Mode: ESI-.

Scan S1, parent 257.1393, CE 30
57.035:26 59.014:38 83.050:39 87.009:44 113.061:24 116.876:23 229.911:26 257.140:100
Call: Ion formula probably C13H21O5-. Estimated probability 0.90. The spectrum may be mixed. Retention time: 1.5 min.
Fragment ions: 57.035 C3H5O-; 59.014 C2H3O2- (C11H18O3 lost); 83.050 C5H7O- (C8H14O4 lost); 87.009 C3H3O3- (C10H18O2 lost); 113.061 C6H9O2- (C7H12O3 lost); 257.140 precursor

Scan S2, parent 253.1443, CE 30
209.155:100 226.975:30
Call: Ion C14H21O4-, likely [M-H]- of C14H22O4; structure open. A better scan would help confirm this. Estimated probability 0.76. The spectrum may be mixed. Retention time: 1.5 min.
Ranked candidates for C14H22O4 [M-H]-: C=C1C(=O)OC(CCCCCCCC)C1C(=O)O (23%); 4-methyl-2-octyl-5-oxo-2H-furan-3-carboxylic acid, CCCCCCCCC1OC(=O)C(C)=C1C(=O)O (4%); not listed (73%)
Fragment ions: 209.155 C13H21O2- (CO2 lost)

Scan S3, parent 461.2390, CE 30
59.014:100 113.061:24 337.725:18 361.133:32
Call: Ion formula probably C22H37O10-. Estimated probability 0.68. The spectrum may be mixed. Retention time: 1.5 min.
Fragment ions: 59.014 C2H3O2-; 113.061 C6H9O2-

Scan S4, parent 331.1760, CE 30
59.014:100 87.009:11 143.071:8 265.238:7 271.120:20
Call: Composition C16H27O7-; not identified further. A better scan would help confirm this. Estimated probability 0.96. The spectrum may be mixed. Retention time: 1.5 min.
Fragment ions: 59.014 C2H3O2-; 87.009 C3H3O3-; 143.071 C7H11O3- (C9H16O4 lost)

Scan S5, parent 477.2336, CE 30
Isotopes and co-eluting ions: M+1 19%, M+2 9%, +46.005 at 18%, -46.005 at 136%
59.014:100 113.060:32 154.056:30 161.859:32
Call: Ion formula probably C22H37O11-. Estimated probability 0.72. Retention time: 1.5 min.
Fragment ions: 59.014 C2H3O2-

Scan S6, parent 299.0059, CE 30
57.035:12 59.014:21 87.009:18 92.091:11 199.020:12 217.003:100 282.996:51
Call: No confident match or formula. The spectrum may be mixed. Retention time: 1.5 min.

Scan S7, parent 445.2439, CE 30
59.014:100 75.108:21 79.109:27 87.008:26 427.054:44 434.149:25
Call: Ion formula probably C22H37O9-. This ion alone may not settle the call. Estimated probability 0.82. The spectrum may be mixed. Retention time: 1.5 min.
Fragment ions: 59.014 C2H3O2-; 87.008 C3H3O3-

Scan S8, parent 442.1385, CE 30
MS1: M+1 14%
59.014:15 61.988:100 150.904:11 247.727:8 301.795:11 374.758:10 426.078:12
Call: Tentative formulas, best first: C16H28NO11S- 0.19. Retention time: 1.5 min.

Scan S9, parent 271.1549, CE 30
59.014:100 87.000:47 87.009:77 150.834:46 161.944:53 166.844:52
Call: Ion formula probably C14H23O5-. The spectrum may be mixed. Retention time: 1.5 min.

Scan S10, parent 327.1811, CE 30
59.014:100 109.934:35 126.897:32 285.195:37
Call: Ion formula probably C17H27O6-. The spectrum may be mixed. Retention time: 1.5 min.

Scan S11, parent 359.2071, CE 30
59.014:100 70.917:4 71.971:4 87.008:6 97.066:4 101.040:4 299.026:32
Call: Ion formula probably C18H31O7-. Estimated probability 0.55. The spectrum may be mixed. Retention time: 1.5 min.
Fragment ions: 59.014 C2H3O2-; 87.008 C3H3O3-; 97.066 C6H9O-; 101.040 C8H5-

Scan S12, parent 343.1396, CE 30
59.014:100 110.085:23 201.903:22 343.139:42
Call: Ion formula probably C16H23O8-. Estimated probability 0.64. The spectrum may be mixed. Retention time: 1.5 min.
Fragment ions: 59.014 C2H3O2-; 343.139 precursor

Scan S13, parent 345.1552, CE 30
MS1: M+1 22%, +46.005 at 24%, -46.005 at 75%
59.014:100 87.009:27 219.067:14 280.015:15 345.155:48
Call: Ion formula probably C16H25O8-. Estimated probability 0.87. Retention time: 1.5 min.
Fragment ions: 59.014 C2H3O2-; 87.009 C3H3O3-; 345.155 precursor

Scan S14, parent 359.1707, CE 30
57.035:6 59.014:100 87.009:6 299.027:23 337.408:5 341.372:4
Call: Ion formula probably C17H27O8-. A better scan would help confirm this. Estimated probability 0.89. The spectrum may be mixed. Retention time: 1.5 min.
Fragment ions: 57.035 C3H5O-; 59.014 C2H3O2-; 87.009 C3H3O3-

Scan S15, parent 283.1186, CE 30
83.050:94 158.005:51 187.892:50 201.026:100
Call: Ion formula probably C14H19O6-. A better scan would help confirm this. The spectrum may be mixed. Retention time: 1.5 min.

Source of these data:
Species: Caenorhabditis elegans
Mass spectrometer: Thermo Orbitrap ID-X Tribrid
Preparation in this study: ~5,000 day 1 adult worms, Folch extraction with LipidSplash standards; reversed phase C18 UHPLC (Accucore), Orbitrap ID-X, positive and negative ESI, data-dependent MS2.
Sample metadata: method: negative mode lipidomics, C18; genotype: osm-8(dr170) mutant; medium: NGM plates with OP50, 51 mM NaCl; time: day 1 adult; material: whole worms (day 1 adults)
Data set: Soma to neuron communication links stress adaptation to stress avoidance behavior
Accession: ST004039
